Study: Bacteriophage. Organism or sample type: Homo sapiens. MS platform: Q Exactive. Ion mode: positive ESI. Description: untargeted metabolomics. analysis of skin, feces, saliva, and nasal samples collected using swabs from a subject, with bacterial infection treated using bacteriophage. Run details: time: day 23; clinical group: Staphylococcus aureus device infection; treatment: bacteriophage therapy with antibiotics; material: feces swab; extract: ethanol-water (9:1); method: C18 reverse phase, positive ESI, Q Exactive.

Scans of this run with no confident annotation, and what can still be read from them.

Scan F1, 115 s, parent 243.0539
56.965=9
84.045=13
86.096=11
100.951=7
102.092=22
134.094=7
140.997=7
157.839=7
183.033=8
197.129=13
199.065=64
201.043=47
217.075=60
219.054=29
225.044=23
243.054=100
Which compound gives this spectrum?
Neutral losses: H2O to 225.044, C2H2O to 201.043, CO2 to 199.065, C2H4O2 to 183.033. Fragments with one fitting formula: 84.045 C4H6NO+.

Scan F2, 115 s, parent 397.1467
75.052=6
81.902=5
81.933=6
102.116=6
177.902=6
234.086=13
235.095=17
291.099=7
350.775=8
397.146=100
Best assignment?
Ion formula probably C17H26NaO9+.

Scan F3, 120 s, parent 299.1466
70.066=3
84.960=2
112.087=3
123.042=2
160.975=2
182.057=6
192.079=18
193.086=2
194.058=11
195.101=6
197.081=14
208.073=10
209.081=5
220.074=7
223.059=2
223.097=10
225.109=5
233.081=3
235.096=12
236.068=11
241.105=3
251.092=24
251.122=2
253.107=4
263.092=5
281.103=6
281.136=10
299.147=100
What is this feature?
Neutral losses: H2O to 281.136. Fragments with one fitting formula: 112.087 C5H10N3+, 70.066 C4H8N+.

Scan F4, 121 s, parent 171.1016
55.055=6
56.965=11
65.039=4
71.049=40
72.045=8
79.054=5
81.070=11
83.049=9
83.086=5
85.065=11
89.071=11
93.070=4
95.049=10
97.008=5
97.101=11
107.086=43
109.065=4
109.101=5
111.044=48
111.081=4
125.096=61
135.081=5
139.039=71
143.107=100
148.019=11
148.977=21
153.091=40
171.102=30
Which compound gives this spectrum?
Ion C9H15O3+, likely [M+H]+ of C9H14O3; structure open.
Chance of each structure for C9H14O3 [M+H]+: 3-butyl-5-hydroxy-5-methylfuran-2-one, CCCCC1=CC(C)(O)OC1=O 12% | 4-butyl-3-hydroxy-2-methyl-2H-furan-5-one, CCCCC1=C(O)C(C)OC1=O 4% | 5-pentanoyloxolan-2-one, CCCCC(=O)C1CCC(=O)O1 4% | other 80%
Fragment ions: 171.102 = C9H15O3+ precursor | 153.091 = C9H13O2+ (loss of H2O) | 143.107 = C8H15O2+ (loss of CO) | 135.081 = C9H11O+ (loss of 2 H2O) | 125.096 = C8H13O+ (loss of CH2O2) | 111.044 = C6H7O2+ (loss of C3H8O) | 109.101 = C8H13+ (loss of CH2O3) | 109.065 = C7H9O+ (loss of C2H6O2) | 107.086 = C8H11+ (loss of CH2O2 + H2O) | 97.101 = C7H13+ (loss of C2H2O3) | 95.049 = C6H7O+ (loss of C3H8O2) | 85.065 = C5H9O+ (loss of C4H6O2) | 83.086 = C6H11+ (loss of C3H4O3) | 83.049 = C5H7O+ (loss of C4H8O2) | 81.070 = C6H9+ (loss of C3H6O3) | 79.054 = C6H7+ (loss of C3H8O3) | 71.049 = C4H7O+ | 65.039 = C5H5+ | 55.055 = C4H7+

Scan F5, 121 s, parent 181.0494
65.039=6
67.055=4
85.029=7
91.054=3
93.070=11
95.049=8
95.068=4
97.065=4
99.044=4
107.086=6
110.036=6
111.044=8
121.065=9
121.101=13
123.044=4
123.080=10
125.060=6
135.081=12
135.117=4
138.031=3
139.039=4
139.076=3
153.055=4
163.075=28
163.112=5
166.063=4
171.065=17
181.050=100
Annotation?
The ion is C9H9O4+.

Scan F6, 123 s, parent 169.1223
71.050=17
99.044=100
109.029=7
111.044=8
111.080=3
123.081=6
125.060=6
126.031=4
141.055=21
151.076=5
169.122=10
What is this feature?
Ion C10H17O2+, likely [M+H]+ of C10H16O2; structure open.
Fragment ions: 169.122 = C10H17O2+ precursor | 125.060 = C7H9O2+ (loss of C3H8) | 123.081 = C8H11O+ (loss of C2H6O) | 111.044 = C6H7O2+ (loss of C4H10) | 99.044 = C5H7O2+ (loss of C5H10) | 71.050 = C4H7O+ (loss of C6H10O)

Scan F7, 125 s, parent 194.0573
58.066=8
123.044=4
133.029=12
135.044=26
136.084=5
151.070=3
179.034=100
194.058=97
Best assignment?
Probably not a sample metabolite as such: calcium adduct ion, CaC4H14N2O4+.

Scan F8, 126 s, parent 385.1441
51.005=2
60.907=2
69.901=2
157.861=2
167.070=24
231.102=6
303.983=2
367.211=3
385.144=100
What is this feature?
Tentative formulas, best first: C25H21O4+ (45% of fragment height).

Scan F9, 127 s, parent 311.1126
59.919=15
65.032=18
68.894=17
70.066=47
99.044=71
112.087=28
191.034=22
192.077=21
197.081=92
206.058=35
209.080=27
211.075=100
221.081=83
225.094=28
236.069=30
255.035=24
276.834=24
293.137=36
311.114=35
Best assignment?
Fragments with one fitting formula: 112.087 C5H10N3+, 99.044 C5H7O2+, 70.066 C4H8N+.

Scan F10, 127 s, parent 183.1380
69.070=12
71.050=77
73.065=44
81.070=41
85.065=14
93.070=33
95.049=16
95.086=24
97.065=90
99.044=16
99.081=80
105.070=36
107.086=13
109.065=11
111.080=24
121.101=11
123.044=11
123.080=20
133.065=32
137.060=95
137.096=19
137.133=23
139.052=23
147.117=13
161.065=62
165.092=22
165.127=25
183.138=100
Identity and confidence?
Ion C11H19O2+, likely [M+H]+ of C11H18O2; structure open.
Fragment ions: 183.138 = C11H19O2+ precursor | 165.127 = C11H17O+ (loss of H2O) | 147.117 = C11H15+ (loss of 2 H2O) | 137.133 = C10H17+ (loss of CH2O2) | 137.096 = C9H13O+ (loss of C2H6O) | 123.080 = C8H11O+ (loss of C3H8O) | 121.101 = C9H13+ (loss of C2H6O2) | 111.080 = C7H11O+ (loss of C4H8O) | 109.065 = C7H9O+ (loss of C4H10O) | 107.086 = C8H11+ (loss of C3H8O2) | 105.070 = C8H9+ (loss of C3H10O2) | 99.081 = C6H11O+ (loss of C5H8O) | 99.044 = C5H7O2+ (loss of C6H12) | 97.065 = C6H9O+ (loss of C5H10O) | 95.086 = C7H11+ (loss of C4H8O2) | 95.049 = C6H7O+ (loss of C5H12O) | 93.070 = C7H9+ (loss of C4H10O2) | 85.065 = C5H9O+ (loss of C6H10O) | 81.070 = C6H9+ | 73.065 = C4H9O+ | 71.050 = C4H7O+ | 69.070 = C5H9+

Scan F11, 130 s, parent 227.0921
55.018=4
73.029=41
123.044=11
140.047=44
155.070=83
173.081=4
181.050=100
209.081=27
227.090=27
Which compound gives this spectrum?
[M+H]+ of C11H14O5, probably COc1cc(C(=O)CCO)cc(OC)c1O.
Chance of each structure for C11H14O5 [M+H]+: COc1cc(C(=O)CCO)cc(OC)c1O 73% | other 27%
Fragment ions: 227.090 = C11H15O5+ precursor | 209.081 = C11H13O4+ (loss of H2O) | 181.050 = C9H9O4+ (loss of C2H6O) | 155.070 = C8H11O3+ from *c1cc(OC)c(O)c(OC)c1 | 140.047 = C7H8O3+• | 123.044 = C7H7O2+ | 73.029 = C3H5O2+

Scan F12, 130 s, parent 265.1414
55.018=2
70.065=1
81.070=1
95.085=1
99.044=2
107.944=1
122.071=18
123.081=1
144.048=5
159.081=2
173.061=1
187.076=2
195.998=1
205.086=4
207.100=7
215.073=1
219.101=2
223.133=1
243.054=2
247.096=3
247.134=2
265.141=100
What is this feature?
Ion formula probably C13H22NaO4+. A better scan would help confirm this.

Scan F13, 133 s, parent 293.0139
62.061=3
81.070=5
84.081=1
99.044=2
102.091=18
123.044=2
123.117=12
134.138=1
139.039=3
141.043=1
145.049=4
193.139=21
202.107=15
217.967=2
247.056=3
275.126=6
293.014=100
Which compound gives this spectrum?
The ion is C9H10N4NaO2S2+. This ion alone may not settle the call.

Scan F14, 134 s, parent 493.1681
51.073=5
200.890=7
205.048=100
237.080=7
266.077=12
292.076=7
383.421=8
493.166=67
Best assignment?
Ion C22H30NaO11+, likely [M+Na]+ of C22H30O11; structure open. A better scan would help confirm this.
Chance of each structure for C22H30O11 [M+Na]+: COc1cc(C(O)C(CO)Oc2c(OC)cc(C(O)C(O)CO)cc2OC)cc(OC)c1O (in silico) 16% | other 84%
Fragment ions: 493.166 = C22H30NaO11+ precursor | 266.077 = C11H15NaO6+• | 205.048 = C9H10NaO4+

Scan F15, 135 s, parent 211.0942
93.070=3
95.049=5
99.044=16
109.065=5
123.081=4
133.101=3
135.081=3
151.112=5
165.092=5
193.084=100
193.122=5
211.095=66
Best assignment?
Ion C9H16NaO4+, likely [M+Na]+ of C9H16O4; structure open.
Chance of each structure for C9H16O4 [M+Na]+: Azelaic acid, O=C(O)CCCCCCCC(=O)O 30% | Eucommiol, OCCC1C(CO)=C(CO)CC1O 5% | other 65%
Fragment ions: 211.095 = C9H16NaO4+ precursor | 193.084 = C9H14NaO3+ (loss of H2O) | 109.065 = C7H9O+ | 99.044 = C5H7O2+ | 95.049 = C6H7O+

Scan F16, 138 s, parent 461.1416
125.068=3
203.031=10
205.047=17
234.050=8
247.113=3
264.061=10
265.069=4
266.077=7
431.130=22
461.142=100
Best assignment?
Ion C21H26NaO10+, likely [M+Na]+ of C21H26O10; structure open.
Chance of each structure for C21H26O10 [M+Na]+: COc1cc(C(O)C(CO)Oc2c(OC)cc(C(=O)C(O)CO)cc2OC)ccc1O (in silico) 16% | other 84%
Fragment ions: 461.142 = C21H26NaO10+ precursor | 431.130 = C20H24NaO9+ (loss of CH2O) | 266.077 = C11H15NaO6+• | 265.069 = C11H14NaO6+ | 264.061 = C11H13NaO6+• | 234.050 = C10H11NaO5+• | 205.047 = C9H10NaO4+ | 203.031 = C9H8NaO4+

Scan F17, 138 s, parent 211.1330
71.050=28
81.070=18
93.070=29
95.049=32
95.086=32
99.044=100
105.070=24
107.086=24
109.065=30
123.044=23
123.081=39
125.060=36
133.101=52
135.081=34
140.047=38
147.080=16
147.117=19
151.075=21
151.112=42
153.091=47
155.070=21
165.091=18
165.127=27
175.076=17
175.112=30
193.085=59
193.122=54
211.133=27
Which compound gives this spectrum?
Ion C12H19O3+, likely [M+H]+ of C12H18O3; structure open.
Fragment ions: 211.133 = C12H19O3+ precursor | 193.122 = C12H17O2+ (loss of H2O) | 175.112 = C12H15O+ (loss of 2 H2O) | 165.127 = C11H17O+ (loss of CH2O2) | 165.091 = C10H13O2+ (loss of C2H6O) | 155.070 = C8H11O3+ (loss of C4H8) | 153.091 = C9H13O2+ (loss of C3H6O) | 151.112 = C10H15O+ (loss of C2H4O2) | 151.075 = C9H11O2+ (loss of C3H8O) | 147.117 = C11H15+ (loss of CH2O2 + H2O) | 147.080 = C10H11O+ (loss of C2H8O2) | 140.047 = C7H8O3+• | 135.081 = C9H11O+ (loss of C3H8O2) | 133.101 = C10H13+ (loss of C2H6O3) | 125.060 = C7H9O2+ (loss of C5H10O) | 123.081 = C8H11O+ (loss of C4H8O2) | 123.044 = C7H7O2+ (loss of C5H12O) | 109.065 = C7H9O+ | 107.086 = C8H11+ | 105.070 = C8H9+ | 99.044 = C5H7O2+ | 95.086 = C7H11+ | 95.049 = C6H7O+ | 93.070 = C7H9+ | 81.070 = C6H9+ | 71.050 = C4H7O+

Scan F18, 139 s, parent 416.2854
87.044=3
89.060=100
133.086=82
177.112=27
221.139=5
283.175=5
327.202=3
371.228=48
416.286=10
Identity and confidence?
Ion C18H42NO9+, likely [M+NH4]+ of C18H38O9; structure open.
Chance of each structure for C18H38O9 [M+NH4]+: 3,6,9,12,15,18,21,24-octaoxahexacosan-1-ol, CCOCCOCCOCCOCCOCCOCCOCCOCCO 41% | other 59%
Fragment ions: 416.286 = C18H42NO9+ precursor | 371.228 = C16H35O9+ (loss of C2H7N) | 283.175 = C12H27O7+ | 221.139 = C10H21O5+ | 177.112 = C8H17O4+ | 133.086 = C6H13O3+ | 89.060 = C4H9O2+

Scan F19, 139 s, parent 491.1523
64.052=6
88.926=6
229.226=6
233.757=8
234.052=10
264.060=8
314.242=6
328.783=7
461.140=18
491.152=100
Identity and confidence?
The ion is C22H28NaO11+. A better scan would help confirm this.
